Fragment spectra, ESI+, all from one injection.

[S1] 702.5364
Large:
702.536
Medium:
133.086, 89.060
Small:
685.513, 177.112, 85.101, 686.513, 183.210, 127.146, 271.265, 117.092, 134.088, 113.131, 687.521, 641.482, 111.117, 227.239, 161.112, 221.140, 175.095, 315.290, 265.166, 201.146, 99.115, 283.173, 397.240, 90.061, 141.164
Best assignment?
Tentatively CCCCCCCCCCCCCOCCOCCOCCOCCOCCOCCOCCOCCOCCOCCOCCO or a related isomer (C35H72O12, [M+NH4]+). Retention time: 396 s.
Peak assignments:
85.101 = C6H13+
89.060 = C4H9O2+
111.117 = C8H15+
113.131 = C8H17+
117.092 = C6H13O2+
133.086 = C6H13O3+
175.095 = C8H15O4+
177.112 = C8H17O4+
183.210 = C13H27+
265.166 = C12H25O6+
283.173 = C12H27O7+
315.290 = C19H39O3+
641.482 = C33H69O11+ loss of C2H7NO
702.536 = C35H76NO12+ (precursor)
Structure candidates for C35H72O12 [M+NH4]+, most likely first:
CCCCCCCCCCCCCOCCOCCOCCOCCOCCOCCOCCOCCOCCOCCOCCO, p=41%
CC(C)CCCCCCCCCCOCCOCCOCCOCCOCCOCCOCCOCCOCCOCCOCCO, p=7%
other, p=52%

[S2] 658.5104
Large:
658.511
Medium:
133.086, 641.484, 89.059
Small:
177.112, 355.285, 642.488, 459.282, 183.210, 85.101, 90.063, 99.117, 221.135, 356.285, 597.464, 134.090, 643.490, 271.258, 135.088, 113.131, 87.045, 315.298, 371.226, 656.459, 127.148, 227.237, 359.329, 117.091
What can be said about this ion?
Tentatively C13-Alcohol-10-ethoxylate, CCCCCCCCCCCCCOCCOCCOCCOCCOCCOCCOCCOCCOCCOCCO or a related isomer (C33H68O11, [M+NH4]+). Likely class: Organooxygen compounds. Retention time: 404 s.
Peak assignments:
85.101 = C6H13+
89.059 = C4H9O2+
99.117 = C7H15+
127.148 = C9H19+
133.086 = C6H13O3+
177.112 = C8H17O4+
183.210 = C13H27+
355.285 = C21H39O4+
371.226 = C16H35O9+
459.282 = C20H43O11+
641.484 = C33H69O11+ loss of NH3
658.511 = C33H72NO11+ (precursor)
Structure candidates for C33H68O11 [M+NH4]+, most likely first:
C13-Alcohol-10-ethoxylate, CCCCCCCCCCCCCOCCOCCOCCOCCOCCOCCOCCOCCOCCOCCO, p=40%
CC(C)CCCCCCCCCCOCCOCCOCCOCCOCCOCCOCCOCCOCCOCCO, p=7%
other, p=53%

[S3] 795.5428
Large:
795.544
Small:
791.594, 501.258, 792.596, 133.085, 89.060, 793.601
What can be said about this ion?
Best ion formula, uncertain: C39H80NaO14+. Another ion of the same compound would help confirm this. Retention time: 394 s.

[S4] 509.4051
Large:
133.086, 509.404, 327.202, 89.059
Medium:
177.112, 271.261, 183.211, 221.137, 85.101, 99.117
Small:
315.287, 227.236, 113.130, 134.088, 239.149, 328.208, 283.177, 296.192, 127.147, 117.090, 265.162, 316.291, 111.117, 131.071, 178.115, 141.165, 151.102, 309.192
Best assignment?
C27H57O8+; most likely C27H56O8 as [M+H]+. No structure assigned. Retention time: 400 s.
Peak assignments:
85.101 = C6H13+
99.117 = C7H15+
117.090 = C6H13O2+
127.147 = C9H19+
183.211 = C13H27+
227.236 = C15H31O+
239.149 = C10H23O6+
271.261 = C17H35O2+
315.287 = C19H39O3+
327.202 = C14H31O8+
509.404 = C27H57O8+ (precursor)
Structure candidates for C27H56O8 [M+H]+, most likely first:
CCCCCCCCCCCCCOCCOCCOCCOCCOCCOCCOCCO, p=27%
CC(C)CCCCCCCCCCOCCOCCOCCOCCOCCOCCOCCO, p=11%
other, p=62%

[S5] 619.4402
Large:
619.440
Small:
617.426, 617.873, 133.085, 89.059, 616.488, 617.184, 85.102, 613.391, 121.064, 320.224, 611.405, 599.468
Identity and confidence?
Best ion formula, uncertain: C31H64NaO10+. Another ion of the same compound would help confirm this. Retention time: 385 s.

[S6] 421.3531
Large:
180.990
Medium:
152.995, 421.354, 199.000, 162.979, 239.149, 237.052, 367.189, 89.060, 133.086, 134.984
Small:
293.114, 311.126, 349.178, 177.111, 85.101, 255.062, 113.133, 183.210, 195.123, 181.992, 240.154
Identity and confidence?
Best ion formula, uncertain: C23H49O6+. Much of the strong signal is not assigned to this ion. Retention time: 402 s.

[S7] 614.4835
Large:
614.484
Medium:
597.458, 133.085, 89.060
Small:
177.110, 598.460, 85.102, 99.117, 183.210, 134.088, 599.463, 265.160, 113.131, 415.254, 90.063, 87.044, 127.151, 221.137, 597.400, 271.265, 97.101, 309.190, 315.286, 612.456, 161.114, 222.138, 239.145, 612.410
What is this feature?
Tentatively CCCCCCCCCCCCCOCCOCCOCCOCCOCCOCCOCCOCCOCCO or a related isomer (C31H64O10, [M+NH4]+). Retention time: 393 s.
Peak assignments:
85.102 = C6H13+
87.044 = C4H7O2+
89.060 = C4H9O2+
97.101 = C7H13+
99.117 = C7H15+
113.131 = C8H17+
133.085 = C6H13O3+
183.210 = C13H27+
221.137 = C10H21O5+
309.190 = C14H29O7+
415.254 = C18H39O10+
597.458 = C31H65O10+ loss of NH3
614.484 = C31H68NO10+ (precursor)
Structure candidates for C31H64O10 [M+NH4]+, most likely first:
CCCCCCCCCCCCCOCCOCCOCCOCCOCCOCCOCCOCCOCCO, p=37%
CC(C)CCCCCCCCCCOCCOCCOCCOCCOCCOCCOCCOCCOCCO, p=6%
CCCCCCCCCCC(C)COCCOCCOCCOCCOCCOCCOCCOCCOCCO, p=4%
other, p=53%

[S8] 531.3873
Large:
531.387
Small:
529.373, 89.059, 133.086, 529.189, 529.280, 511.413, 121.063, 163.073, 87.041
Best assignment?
Best ion formula, uncertain: C27H56NaO8+. Another ion of the same compound would help confirm this. Retention time: 387 s.

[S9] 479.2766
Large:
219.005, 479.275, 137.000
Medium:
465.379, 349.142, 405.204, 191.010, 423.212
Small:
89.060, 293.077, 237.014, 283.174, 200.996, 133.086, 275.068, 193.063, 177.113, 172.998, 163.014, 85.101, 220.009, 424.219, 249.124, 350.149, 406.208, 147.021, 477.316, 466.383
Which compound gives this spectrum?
Mass differences fit C4H8 to 423.212. Low-mass fragments fit 133.086 C6H13O3+, 89.060 C4H9O2+, 85.101 C6H13+. Formula: undetermined. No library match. Retention time: 396 s.

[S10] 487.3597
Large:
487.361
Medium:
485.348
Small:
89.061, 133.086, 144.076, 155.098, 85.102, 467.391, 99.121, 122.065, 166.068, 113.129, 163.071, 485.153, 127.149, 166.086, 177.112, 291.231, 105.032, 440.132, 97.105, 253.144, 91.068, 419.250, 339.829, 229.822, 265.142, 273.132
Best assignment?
Best ion formula, uncertain: C25H52NaO7+. Another ion of the same compound would help confirm this. Retention time: 385 s.

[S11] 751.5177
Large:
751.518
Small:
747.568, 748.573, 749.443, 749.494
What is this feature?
Best ion formula, uncertain: C37H76NaO13+. Another ion of the same compound would help confirm this. Retention time: 388 s.

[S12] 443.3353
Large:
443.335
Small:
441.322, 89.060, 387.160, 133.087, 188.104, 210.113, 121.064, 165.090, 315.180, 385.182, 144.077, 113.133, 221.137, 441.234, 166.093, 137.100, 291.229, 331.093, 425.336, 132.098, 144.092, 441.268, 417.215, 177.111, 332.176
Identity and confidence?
Low-mass fragments fit 133.087 C6H13O3+, 89.060 C4H9O2+. Formula candidates: C25H47O6+, score 0.23. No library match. Retention time: 386 s.

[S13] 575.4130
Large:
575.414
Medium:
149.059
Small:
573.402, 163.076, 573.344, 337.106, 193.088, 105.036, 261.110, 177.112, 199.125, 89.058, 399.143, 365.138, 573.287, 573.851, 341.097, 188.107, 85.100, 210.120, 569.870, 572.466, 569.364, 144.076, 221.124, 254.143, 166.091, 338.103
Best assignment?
Best ion formula, uncertain: C29H60NaO9+. Another ion of the same compound would help confirm this. Retention time: 384 s.

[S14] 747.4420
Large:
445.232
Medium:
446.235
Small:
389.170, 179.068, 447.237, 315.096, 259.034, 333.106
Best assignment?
Formula candidates: C40H63N2O11+, score 0.09; C36H69NaO12P+, score 0.08. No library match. Retention time: 399 s.

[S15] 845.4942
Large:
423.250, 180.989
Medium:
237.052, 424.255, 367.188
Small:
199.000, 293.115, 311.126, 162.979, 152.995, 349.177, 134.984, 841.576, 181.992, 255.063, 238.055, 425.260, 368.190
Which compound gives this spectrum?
Best ion formula, uncertain: C40H79O14P2+. Retention time: 399 s.
Peak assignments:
134.984 = C3H4O4P+
152.995 = C3H6O5P+
162.979 = C4H4O5P+
180.989 = C4H6O6P+
199.000 = C4H8O7P+
237.052 = C8H14O6P+
255.063 = C8H16O7P+
293.115 = C12H22O6P+
367.188 = C16H32O7P+

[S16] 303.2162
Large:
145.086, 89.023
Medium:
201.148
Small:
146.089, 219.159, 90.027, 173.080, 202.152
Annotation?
Likely dibutyl 2-butoxybutanedioate, CCCCOC(=O)CC(OCCCC)C(=O)OCCCC (C16H30O5, [M+H]+). Retention time: 397 s.
Peak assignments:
89.023 = C3H5O3+
145.086 = C7H13O3+
201.148 = C11H21O3+
Structure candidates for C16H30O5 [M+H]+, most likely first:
dibutyl 2-butoxybutanedioate, CCCCOC(=O)CC(OCCCC)C(=O)OCCCC, p=72%
bis(2-methylpropyl) 2-(2-methylpropoxy)butanedioate, CC(C)COC(=O)CC(OCC(C)C)C(=O)OCC(C)C, p=3%
other, p=25%

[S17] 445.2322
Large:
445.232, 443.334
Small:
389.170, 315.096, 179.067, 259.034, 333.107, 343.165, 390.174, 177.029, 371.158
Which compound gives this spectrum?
Best ion formula, uncertain: C20H39NaO7P+. Retention time: 399 s.

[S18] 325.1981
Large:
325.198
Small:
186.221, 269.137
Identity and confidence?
Ion formula C16H30NaO5+; adduct and structure open. Another ion of the same compound would help confirm this. Retention time: 398 s.

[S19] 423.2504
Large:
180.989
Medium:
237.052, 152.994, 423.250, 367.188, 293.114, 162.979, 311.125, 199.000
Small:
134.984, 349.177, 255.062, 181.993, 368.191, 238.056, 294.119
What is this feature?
Likely dibutyl 2-dibutoxyphosphorylbutanedioate, CCCCOC(=O)CC(C(=O)OCCCC)P(=O)(OCCCC)OCCCC (C20H39O7P, [M+H]+). Retention time: 399 s.
Peak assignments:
134.984 = C3H4O4P+
152.994 = C3H6O5P+
162.979 = C4H4O5P+
180.989 = C4H6O6P+
199.000 = C4H8O7P+
237.052 = C8H14O6P+
255.062 = C8H16O7P+
293.114 = C12H22O6P+
311.125 = C12H24O7P+
349.177 = C16H30O6P+ loss of C4H10O
367.188 = C16H32O7P+ loss of C4H8
423.250 = C20H40O7P+ (precursor)
Structure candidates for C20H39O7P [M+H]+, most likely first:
dibutyl 2-dibutoxyphosphorylbutanedioate, CCCCOC(=O)CC(C(=O)OCCCC)P(=O)(OCCCC)OCCCC, p=76%
other, p=24%

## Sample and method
Source: Homo sapiens
Mass spectrometer: maXis
Material: feces
Dataset: Danone fermentation study
Tags: fecal, fermentation, fermented foods
